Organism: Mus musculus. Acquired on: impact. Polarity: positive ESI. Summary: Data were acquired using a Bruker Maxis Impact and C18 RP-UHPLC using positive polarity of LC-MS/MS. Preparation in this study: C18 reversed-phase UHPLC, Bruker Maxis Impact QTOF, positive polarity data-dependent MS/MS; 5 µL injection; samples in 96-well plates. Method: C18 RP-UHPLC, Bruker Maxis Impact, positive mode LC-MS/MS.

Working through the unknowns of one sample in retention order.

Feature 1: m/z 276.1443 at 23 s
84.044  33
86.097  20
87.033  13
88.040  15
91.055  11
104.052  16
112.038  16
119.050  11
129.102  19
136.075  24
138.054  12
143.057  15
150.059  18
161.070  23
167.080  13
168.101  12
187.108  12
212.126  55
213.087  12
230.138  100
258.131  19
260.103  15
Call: Best ion formula, uncertain: C12H22NO6+.
Fragment ions: 84.044 C4H6NO+; 86.097 C5H12N+; 88.040 C3H6NO2+; 91.055 C7H7+; 112.038 C5H6NO2+; 119.050 C8H7O+; 136.075 C8H10NO+; 138.054 C7H8NO2+; 168.101 C9H14NO2+; 212.126 C11H18NO3+ (loss of CH2O2 + H2O); 230.138 C11H20NO4+ (loss of CH2O2); 258.131 C12H20NO5+ (loss of H2O)
Ranked candidates for C12H23NO7 [M+H-H2O]+: CC(C)CC(NC(C=O)C(O)C(O)C(O)CO)C(=O)O, p=38%; CCC(C)C(NC(C=O)C(O)C(O)C(O)CO)C(=O)O (in silico), p=5%; other, p=57%

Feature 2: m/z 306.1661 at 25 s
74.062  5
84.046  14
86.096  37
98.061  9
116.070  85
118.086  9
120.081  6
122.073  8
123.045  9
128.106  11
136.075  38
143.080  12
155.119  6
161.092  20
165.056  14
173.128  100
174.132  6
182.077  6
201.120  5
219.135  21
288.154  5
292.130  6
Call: [M+H]+ of C12H23N3O6; a weak lead is Ser-Thr-Val, CC(C)C(NC(=O)C(NC(=O)C(N)CO)C(C)O)C(=O)O or something close to it.
Fragment ions: 84.046 C4H6NO+; 86.096 C5H12N+; 98.061 C5H8NO+; 116.070 C5H10NO2+; 118.086 C5H12NO2+; 123.045 C7H7O2+; 128.106 C7H14NO+; 136.075 C8H10NO+; 143.080 C6H11N2O2+; 155.119 C8H15N2O+; 161.092 C6H13N2O3+; 165.056 C9H9O3+; 173.128 C8H17N2O2+; 182.077 C4H12N3O5+; 219.135 C9H19N2O4+ (loss of C3H5NO2); 288.154 C12H22N3O5+ (loss of H2O)
Ranked candidates for C12H23N3O6 [M+H]+: Ser-Thr-Val, CC(C)C(NC(=O)C(NC(=O)C(N)CO)C(C)O)C(=O)O, p=41%; other, p=59%

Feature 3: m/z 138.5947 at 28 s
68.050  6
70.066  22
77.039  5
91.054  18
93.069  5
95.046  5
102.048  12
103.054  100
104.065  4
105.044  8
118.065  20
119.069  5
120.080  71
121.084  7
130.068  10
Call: No confident match or formula.

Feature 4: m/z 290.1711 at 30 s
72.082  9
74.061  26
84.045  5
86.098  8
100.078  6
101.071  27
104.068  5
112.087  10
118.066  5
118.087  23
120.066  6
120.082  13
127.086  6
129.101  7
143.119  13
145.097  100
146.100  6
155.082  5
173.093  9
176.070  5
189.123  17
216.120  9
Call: [M+H]+ of C12H23N3O5; a weak lead is Thr-Ala-Val, CC(NC(=O)C(N)C(C)O)C(=O)NC(C(=O)O)C(C)C or something close to it.
Fragment ions: 72.082 C4H10N+; 74.061 C3H8NO+; 84.045 C4H6NO+; 86.098 C5H12N+; 101.071 C4H9N2O+; 112.087 C5H10N3+; 118.066 C8H8N+; 118.087 C5H12NO2+; 127.086 C6H11N2O+; 143.119 C7H15N2O+; 145.097 C6H13N2O2+; 155.082 C7H11N2O2+; 173.093 C7H13N2O3+; 176.070 C10H10NO2+; 189.123 C8H17N2O3+
Ranked candidates for C12H23N3O5 [M+H]+: Thr-Ala-Val, CC(NC(=O)C(N)C(C)O)C(=O)NC(C(=O)O)C(C)C, p=51%; other, p=49%

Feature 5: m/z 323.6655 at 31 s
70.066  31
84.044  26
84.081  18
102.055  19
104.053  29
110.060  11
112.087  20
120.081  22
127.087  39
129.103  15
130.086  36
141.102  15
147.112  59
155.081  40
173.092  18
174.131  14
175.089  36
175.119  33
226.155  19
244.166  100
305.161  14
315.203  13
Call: By mass alone: 102.055 C4H8NO2+, 84.081 C5H10N+, 70.066 C4H8N+. Commonly read as 84.081 (lysine or pipecolate immonium), 70.066 (proline immonium), though other structures fit.

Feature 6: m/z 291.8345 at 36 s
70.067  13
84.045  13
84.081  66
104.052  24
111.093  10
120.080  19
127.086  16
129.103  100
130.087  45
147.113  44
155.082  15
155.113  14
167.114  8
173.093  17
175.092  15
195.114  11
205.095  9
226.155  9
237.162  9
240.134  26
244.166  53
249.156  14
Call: By mass alone: 84.081 C5H10N+, 84.045 C4H6NO+, 70.067 C4H8N+. Commonly read as 84.081 (lysine or pipecolate immonium), though other structures fit.

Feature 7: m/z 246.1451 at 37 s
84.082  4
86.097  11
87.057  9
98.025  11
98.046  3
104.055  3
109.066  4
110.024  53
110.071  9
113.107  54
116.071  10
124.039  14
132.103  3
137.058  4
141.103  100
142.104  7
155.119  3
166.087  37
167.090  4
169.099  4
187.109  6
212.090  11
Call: [M+H]+ of C10H19N3O4; a weak lead is Asn-Leu, CC(C)CC(NC(=O)C(N)CC(N)=O)C(=O)O or something close to it.
Fragment ions: 84.082 C5H10N+; 86.097 C5H12N+; 87.057 C3H7N2O+; 98.025 C4H4NO2+; 109.066 C7H9O+; 110.024 C5H4NO2+; 110.071 C5H8N3+; 113.107 C6H13N2+; 116.071 C5H10NO2+; 124.039 C6H6NO2+; 137.058 C8H9O2+; 141.103 C7H13N2O+; 166.087 C9H12NO2+ (loss of CH8N2O2); 187.109 C8H15N2O3+ (loss of C2H5NO)
Ranked candidates for C10H19N3O4 [M+H]+: Asn-Leu, CC(C)CC(NC(=O)C(N)CC(N)=O)C(=O)O, p=64%; Asparaginyl-Isoleucine, CCC(C)C(NC(=O)C(N)CC(N)=O)C(=O)O, p=4%; other, p=32%

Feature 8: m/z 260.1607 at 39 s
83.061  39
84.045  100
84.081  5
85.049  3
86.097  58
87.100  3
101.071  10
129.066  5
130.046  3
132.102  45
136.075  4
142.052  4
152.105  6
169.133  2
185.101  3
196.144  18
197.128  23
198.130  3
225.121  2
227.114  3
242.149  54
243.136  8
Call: [M+H]+ of C11H21N3O4; a weak lead is Gln-Leu, CC(C)CC(NC(=O)C(N)CCC(N)=O)C(=O)O or something close to it.
Fragment ions: 83.061 C4H7N2+; 84.045 C4H6NO+; 84.081 C5H10N+; 86.097 C5H12N+; 101.071 C4H9N2O+; 129.066 C5H9N2O2+; 132.102 C6H14NO2+; 152.105 C9H14NO+; 196.144 C10H18N3O+ (loss of CH2O2 + H2O); 197.128 C10H17N2O2+ (loss of CH5NO2); 242.149 C11H20N3O3+ (loss of H2O); 243.136 C11H19N2O4+ (loss of NH3)
Ranked candidates for C11H21N3O4 [M+H]+: Gln-Leu, CC(C)CC(NC(=O)C(N)CCC(N)=O)C(=O)O, p=55%; Gln-Ile, CCC(C)C(NC(=O)C(N)CCC(N)=O)C(=O)O, p=5%; other, p=40%

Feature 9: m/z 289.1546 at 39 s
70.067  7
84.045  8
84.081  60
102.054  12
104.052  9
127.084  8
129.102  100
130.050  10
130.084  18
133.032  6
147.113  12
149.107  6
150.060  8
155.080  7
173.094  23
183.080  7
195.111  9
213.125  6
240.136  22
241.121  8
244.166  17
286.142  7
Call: By mass alone: 102.054 C4H8NO2+, 84.081 C5H10N+, 84.045 C4H6NO+, 70.067 C4H8N+. Commonly read as 84.081 (lysine or pipecolate immonium), though other structures fit.

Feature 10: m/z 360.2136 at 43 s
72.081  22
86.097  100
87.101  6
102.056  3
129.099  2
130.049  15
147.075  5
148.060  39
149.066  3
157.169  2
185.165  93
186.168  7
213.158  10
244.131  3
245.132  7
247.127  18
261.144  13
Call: [M+H]+ of C16H29N3O6; a weak lead is Ile-Val-Glu, CCC(C)C(N)C(=O)NC(C(=O)NC(CCC(=O)O)C(=O)O)C(C)C or something close to it.
Fragment ions: 72.081 C4H10N+; 86.097 C5H12N+; 130.049 C5H8NO3+; 147.075 C5H11N2O3+; 148.060 C5H10NO4+; 185.165 C10H21N2O+; 213.158 C11H21N2O2+; 247.127 C10H19N2O5+; 261.144 C11H21N2O5+ (loss of C5H9NO)
Ranked candidates for C16H29N3O6 [M+H]+: Leu-Val-Glu, CC(C)CC(N)C(=O)NC(C(=O)NC(CCC(=O)O)C(=O)O)C(C)C, p=18%; Ile-Val-Glu, CCC(C)C(N)C(=O)NC(C(=O)NC(CCC(=O)O)C(=O)O)C(C)C, p=9%; Val-Leu-Glu, CC(C)CC(NC(=O)C(N)C(C)C)C(=O)NC(CCC(=O)O)C(=O)O, p=4%; other, p=69%

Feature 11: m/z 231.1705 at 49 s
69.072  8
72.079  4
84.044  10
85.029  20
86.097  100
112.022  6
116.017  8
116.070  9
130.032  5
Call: Ion C11H23N2O3+, likely [M+H]+ of C11H22N2O3; structure open.
Fragment ions: 84.044 C4H6NO+; 85.029 C4H5O2+; 86.097 C5H12N+; 116.070 C5H10NO2+

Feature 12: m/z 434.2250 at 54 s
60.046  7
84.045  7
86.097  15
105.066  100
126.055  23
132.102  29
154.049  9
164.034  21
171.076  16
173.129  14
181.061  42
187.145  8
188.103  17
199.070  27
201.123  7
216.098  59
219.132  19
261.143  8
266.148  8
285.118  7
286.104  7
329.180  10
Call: Ion C17H32N5O8+, likely [M+H]+ of C17H31N5O8; structure open. This scan alone may not settle the call.
Fragment ions: 84.045 C4H6NO+; 86.097 C5H12N+; 105.066 C3H9N2O2+; 126.055 C6H8NO2+; 132.102 C6H14NO2+; 154.049 C7H8NO3+; 164.034 C8H6NO3+; 171.076 C7H11N2O3+; 173.129 C8H17N2O2+; 181.061 C8H9N2O3+; 187.145 C9H19N2O2+; 188.103 C7H14N3O3+; 199.070 C8H11N2O4+; 201.123 C9H17N2O3+; 216.098 C8H14N3O4+; 219.132 C9H19N2O4+; 261.143 C11H21N2O5+; 266.148 C13H20N3O3+; 285.118 C11H17N4O5+; 329.180 C14H25N4O5+

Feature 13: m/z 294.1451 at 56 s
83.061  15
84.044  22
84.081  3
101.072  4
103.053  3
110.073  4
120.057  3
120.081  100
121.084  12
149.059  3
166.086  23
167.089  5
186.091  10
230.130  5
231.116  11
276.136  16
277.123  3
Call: [M+H]+ of C14H19N3O4; probably Gln-Phe, NC(=O)CCC(N)C(=O)NC(Cc1ccccc1)C(=O)O or a near isomer.
Fragment ions: 83.061 C4H7N2+; 84.044 C4H6NO+; 101.072 C4H9N2O+; 166.086 C9H12NO2+; 186.091 C12H12NO+; 230.130 C13H16N3O+ (loss of CH2O2 + H2O); 276.136 C14H18N3O3+ (loss of H2O)
Ranked candidates for C14H19N3O4 [M+H]+: Gln-Phe, NC(=O)CCC(N)C(=O)NC(Cc1ccccc1)C(=O)O, p=75%; other, p=25%

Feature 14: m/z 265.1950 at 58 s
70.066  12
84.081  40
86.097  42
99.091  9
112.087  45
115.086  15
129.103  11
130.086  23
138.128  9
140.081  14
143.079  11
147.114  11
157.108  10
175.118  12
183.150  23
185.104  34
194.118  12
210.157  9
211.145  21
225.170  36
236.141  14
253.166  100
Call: By mass alone: 86.097 C5H12N+, 70.066 C4H8N+. Commonly read as 86.097 (leucine or isoleucine immonium), though other structures fit.

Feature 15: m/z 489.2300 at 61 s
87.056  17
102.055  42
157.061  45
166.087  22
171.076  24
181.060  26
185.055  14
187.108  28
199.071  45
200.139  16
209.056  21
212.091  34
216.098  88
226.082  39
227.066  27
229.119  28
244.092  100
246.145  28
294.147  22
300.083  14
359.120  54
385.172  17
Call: [M+H]+ of C19H32N6O9; a weak lead is CCC(C)C(NC(=O)C(CC(N)=O)NC(=O)C(CCC(=O)O)NC(=O)C(N)CC(N)=O)C(=O)O or something close to it.
Fragment ions: 87.056 C3H7N2O+; 102.055 C4H8NO2+; 157.061 C6H9N2O3+; 166.087 C9H12NO2+; 171.076 C7H11N2O3+; 181.060 C8H9N2O3+; 187.108 C8H15N2O3+; 200.139 C9H18N3O2+; 216.098 C8H14N3O4+; 226.082 C9H12N3O4+; 244.092 C9H14N3O5+; 246.145 C10H20N3O4+; 385.172 C16H25N4O7+
Ranked candidates for C19H32N6O9 [M+H]+: CCC(C)C(NC(=O)C(CC(N)=O)NC(=O)C(CCC(=O)O)NC(=O)C(N)CC(N)=O)C(=O)O, p=25%; CC(C)CC(NC(=O)C(CC(N)=O)NC(=O)C(CCC(=O)O)NC(=O)C(N)CC(N)=O)C(=O)O (in silico), p=8%; other, p=67%

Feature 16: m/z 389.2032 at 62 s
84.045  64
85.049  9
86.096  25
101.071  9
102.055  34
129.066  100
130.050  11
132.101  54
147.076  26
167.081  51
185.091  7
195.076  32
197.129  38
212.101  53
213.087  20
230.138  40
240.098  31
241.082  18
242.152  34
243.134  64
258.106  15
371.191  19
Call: [M+H]+ of C16H28N4O7; a weak lead is Glu-Gln-Leu, CC(C)CC(NC(=O)C(CCC(N)=O)NC(=O)C(N)CCC(=O)O)C(=O)O or something close to it.
Fragment ions: 84.045 C4H6NO+; 86.096 C5H12N+; 101.071 C4H9N2O+; 102.055 C4H8NO2+; 129.066 C5H9N2O2+; 130.050 C5H8NO3+; 132.101 C6H14NO2+; 147.076 C5H11N2O3+; 167.081 C8H11N2O2+; 185.091 C8H13N2O3+; 195.076 C9H11N2O3+; 197.129 C10H17N2O2+; 212.101 C9H14N3O3+; 213.087 C9H13N2O4+; 230.138 C11H20NO4+; 240.098 C10H14N3O4+; 241.082 C10H13N2O5+; 243.134 C11H19N2O4+; 258.106 C10H16N3O5+; 371.191 C16H27N4O6+ (loss of H2O)
Ranked candidates for C16H28N4O7 [M+H]+: Glu-Gln-Leu, CC(C)CC(NC(=O)C(CCC(N)=O)NC(=O)C(N)CCC(=O)O)C(=O)O, p=24%; Glu-Gln-Ile, CCC(C)C(NC(=O)C(CCC(N)=O)NC(=O)C(N)CCC(=O)O)C(=O)O, p=6%; Gln-Glu-Leu, CC(C)CC(NC(=O)C(CCC(=O)O)NC(=O)C(N)CCC(N)=O)C(=O)O, p=3%; other, p=67%

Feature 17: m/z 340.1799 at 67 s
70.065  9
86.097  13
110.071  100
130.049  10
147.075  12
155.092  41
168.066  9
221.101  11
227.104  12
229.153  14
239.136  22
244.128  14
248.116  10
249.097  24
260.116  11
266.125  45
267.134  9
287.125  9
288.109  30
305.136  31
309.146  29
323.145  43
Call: Reads as metal adduct ion.

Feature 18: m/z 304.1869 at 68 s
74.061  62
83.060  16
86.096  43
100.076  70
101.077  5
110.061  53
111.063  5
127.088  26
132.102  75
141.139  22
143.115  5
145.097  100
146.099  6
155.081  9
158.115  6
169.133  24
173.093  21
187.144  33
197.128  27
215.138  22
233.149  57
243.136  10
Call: Ion C13H26N3O5+, likely [M+H]+ of C13H25N3O5; structure open. This scan alone may not settle the call.
Fragment ions: 74.061 C3H8NO+; 83.060 C4H7N2+; 86.096 C5H12N+; 100.076 C5H10NO+; 110.061 C6H8NO+; 127.088 C6H11N2O+; 132.102 C6H14NO2+; 141.139 C8H17N2+; 145.097 C6H13N2O2+; 155.081 C7H11N2O2+; 169.133 C9H17N2O+; 173.093 C7H13N2O3+; 187.144 C9H19N2O2+; 197.128 C10H17N2O2+; 215.138 C10H19N2O3+ (loss of C3H7NO2); 233.149 C10H21N2O4+ (loss of C3H5NO); 243.136 C11H19N2O4+ (loss of C2H7NO)
Ranked candidates for C13H25N3O5 [M+H]+: Ala-Thr-Leu, CC(C)CC(NC(=O)C(NC(=O)C(C)N)C(C)O)C(=O)O, p=15%; Ala-Thr-Ile, CCC(C)C(NC(=O)C(NC(=O)C(C)N)C(C)O)C(=O)O, p=6%; other, p=79%

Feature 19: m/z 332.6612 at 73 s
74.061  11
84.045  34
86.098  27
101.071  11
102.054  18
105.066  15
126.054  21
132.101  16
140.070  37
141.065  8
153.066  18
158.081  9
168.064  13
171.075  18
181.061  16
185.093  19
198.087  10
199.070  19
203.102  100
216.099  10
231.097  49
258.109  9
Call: By mass alone: 102.054 C4H8NO2+, 101.071 C4H9N2O+, 86.098 C5H12N+, 84.045 C4H6NO+, 74.061 C3H8NO+. Commonly read as 86.098 (leucine or isoleucine immonium), 84.045 (glutamate or glutamine fragment), though other structures fit.

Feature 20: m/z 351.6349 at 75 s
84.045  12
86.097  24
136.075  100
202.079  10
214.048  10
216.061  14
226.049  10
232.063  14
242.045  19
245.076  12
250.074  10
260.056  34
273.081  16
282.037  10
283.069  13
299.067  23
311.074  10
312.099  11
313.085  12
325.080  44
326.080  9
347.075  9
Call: By mass alone: 86.097 C5H12N+, 84.045 C4H6NO+. Commonly read as 86.097 (leucine or isoleucine immonium), though other structures fit.

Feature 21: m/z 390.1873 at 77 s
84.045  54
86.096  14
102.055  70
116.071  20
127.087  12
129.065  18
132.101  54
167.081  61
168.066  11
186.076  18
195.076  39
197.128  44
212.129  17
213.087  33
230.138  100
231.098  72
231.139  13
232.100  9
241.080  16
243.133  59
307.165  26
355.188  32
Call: [M+H]+ of C16H27N3O8; a weak lead is Glu-Glu-Ile, CCC(C)C(NC(=O)C(CCC(=O)O)NC(=O)C(N)CCC(=O)O)C(=O)O or something close to it. This scan alone may not settle the call.
Fragment ions: 84.045 C4H6NO+; 86.096 C5H12N+; 102.055 C4H8NO2+; 116.071 C5H10NO2+; 127.087 C6H11N2O+; 129.065 C5H9N2O2+; 132.101 C6H14NO2+; 167.081 C8H11N2O2+; 168.066 C8H10NO3+; 186.076 C8H12NO4+; 195.076 C9H11N2O3+; 197.128 C10H17N2O2+; 212.129 C11H18NO3+; 213.087 C9H13N2O4+; 230.138 C11H20NO4+; 231.098 C9H15N2O5+; 241.080 C10H13N2O5+; 243.133 C11H19N2O4+
Ranked candidates for C16H27N3O8 [M+H]+: Glu-Glu-Leu, CC(C)CC(NC(=O)C(CCC(=O)O)NC(=O)C(N)CCC(=O)O)C(=O)O, p=30%; Glu-Glu-Ile, CCC(C)C(NC(=O)C(CCC(=O)O)NC(=O)C(N)CCC(=O)O)C(=O)O, p=8%; other, p=62%

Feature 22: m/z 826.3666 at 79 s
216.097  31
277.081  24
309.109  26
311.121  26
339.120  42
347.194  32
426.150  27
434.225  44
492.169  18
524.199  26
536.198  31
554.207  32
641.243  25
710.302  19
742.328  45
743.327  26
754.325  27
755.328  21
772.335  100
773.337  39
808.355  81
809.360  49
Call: Precursor loses H2O to 808.355, 3 H2O to 772.335.
